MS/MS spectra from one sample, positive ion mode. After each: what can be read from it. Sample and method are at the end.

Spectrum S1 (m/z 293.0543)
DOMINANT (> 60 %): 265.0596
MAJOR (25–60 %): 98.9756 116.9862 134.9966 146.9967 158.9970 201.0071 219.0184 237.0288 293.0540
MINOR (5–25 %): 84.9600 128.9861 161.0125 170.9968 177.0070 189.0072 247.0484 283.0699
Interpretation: Reads as calcium adduct ion (CaC9H17O8+). (p = 0.96). RT 1.8 min.

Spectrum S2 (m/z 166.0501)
DOMINANT (> 60 %): 166.0502 [C8H8NO3+ (precursor)]
MINOR (5–25 %): 95.0493 [C6H7O+ (C2HNO2 lost)] 110.0602 [C6H8NO+ (C2O2 lost)] 120.0809 122.0602 [C7H8NO+ (CO2 lost)] 123.0441 [C7H7O2+ (HNCO lost)] 138.0552 [C7H8NO2+ (CO lost)] 142.9672 151.0268 [C7H5NO3+•]
TRACE (≤ 5 %): 80.0497 [C5H6N+ (C3H2O3 lost)] 95.0369 [C5H5NO+•] 108.0446 [C6H6NO+ (C2H2O2 lost)] 114.9708 124.0757 136.0759 138.0912 140.9867 148.0758
Interpretation: Ion C8H8NO3+, likely [M+H]+ of C8H7NO3; structure open. (p = 0.86). RT 1.8 min.
Structure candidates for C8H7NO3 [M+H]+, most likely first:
Coixol, COc1ccc2nc(O)oc2c1 (0.45)
5-methoxy-3H-1,3-benzoxazol-2-one, COc1ccc2oc(=O)[nH]c2c1 (0.11)
something else (0.44)

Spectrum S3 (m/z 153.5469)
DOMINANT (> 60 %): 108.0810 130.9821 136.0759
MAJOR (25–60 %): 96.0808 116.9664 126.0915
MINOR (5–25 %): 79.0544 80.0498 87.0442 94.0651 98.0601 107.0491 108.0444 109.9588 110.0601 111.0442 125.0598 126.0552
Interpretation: Unknown. RT 1.8 min.

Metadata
Source: Solanum lycopersicum
Mass spectrometer: Q Exactive
Study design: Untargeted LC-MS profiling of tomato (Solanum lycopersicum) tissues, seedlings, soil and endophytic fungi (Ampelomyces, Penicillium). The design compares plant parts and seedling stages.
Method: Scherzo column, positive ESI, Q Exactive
Material: Surface
Extract: moist swab (50% ethanol)
Title: Tomato Endophyte Positive Mode
MassIVE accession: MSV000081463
